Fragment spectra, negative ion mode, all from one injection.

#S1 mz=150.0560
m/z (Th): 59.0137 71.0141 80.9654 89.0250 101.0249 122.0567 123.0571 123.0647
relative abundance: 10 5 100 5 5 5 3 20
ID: The ion is C8H8NO2-. This ion alone may not settle the call. Much of the strong signal is not assigned to this ion. Retention 289 s. Collision energy 40.

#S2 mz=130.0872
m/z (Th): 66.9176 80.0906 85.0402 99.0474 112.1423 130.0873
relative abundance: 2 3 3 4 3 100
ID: The ion is C6H12NO2-. Retention 266 s. Collision energy 40.

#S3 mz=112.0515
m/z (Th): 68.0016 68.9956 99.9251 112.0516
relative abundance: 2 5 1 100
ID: Best ion formula, uncertain: C4H6N3O-. Retention 254 s. Collision energy 40.

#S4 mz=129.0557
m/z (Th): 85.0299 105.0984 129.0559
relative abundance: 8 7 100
ann: [C4H5O2- (C2H4O lost)] - [C6H9O3- (precursor)]
ID: The ion is C6H9O3-. A better scan would help confirm this. Retention 281 s. Collision energy 40.

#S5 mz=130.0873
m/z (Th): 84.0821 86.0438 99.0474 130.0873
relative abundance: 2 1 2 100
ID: The ion is C6H12NO2-. Retention 289 s. Collision energy 40.

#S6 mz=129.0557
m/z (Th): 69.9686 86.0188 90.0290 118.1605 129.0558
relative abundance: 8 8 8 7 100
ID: The ion is C6H9O3-. Retention 257 s. Collision energy 40.

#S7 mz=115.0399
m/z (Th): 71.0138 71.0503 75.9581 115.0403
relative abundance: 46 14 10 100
ann: [C3H3O2- (C2H4O lost)] [C4H7O- (CO2 lost)] - [C5H7O3- (precursor)]
ID: Likely formula C5H8O3 ([M-H]-, ion C5H7O3-). Retention 261 s. Collision energy 40.
Structure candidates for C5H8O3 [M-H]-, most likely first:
- 4-methyloxetane-2-carboxylic acid, CC1CC(C(=O)O)O1: 27%
- 2-Oxopentanoic acid, CCCC(=O)C(=O)O: 12%
- Hydroxyethyl acrylate, C=CC(=O)OCCO: 5%
- 2-(3-methyloxiran-2-yl)acetic acid, CC1OC1CC(=O)O (in silico): 3%
- other: 53%

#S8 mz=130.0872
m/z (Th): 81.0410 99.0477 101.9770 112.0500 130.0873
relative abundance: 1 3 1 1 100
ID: The ion is C6H12NO2-. Retention 254 s. Collision energy 40.

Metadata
Sample origin: Mus musculus
MS platform: Thermo Q Exactive Orbitrap
Study design: Mouse embryonic stem cell derived eye organoids were analysed by LC-MS/MS without isotopic labeling to document the natural abundance of isotopic carbons in metabolites. Three biologically independent samples were collected with no treatment.
Sample metadata: extract: 80% methanol; genotype: wild type; material: embryonic stem cell derived eye organoids; strain: Rx-GFP knock-in EB5 embryonic stem cell line; treatment: none (no isotopic labeling)
Study: Natural abundance of isotopic metabolite detection in mouse eye orgnaoids.
Repository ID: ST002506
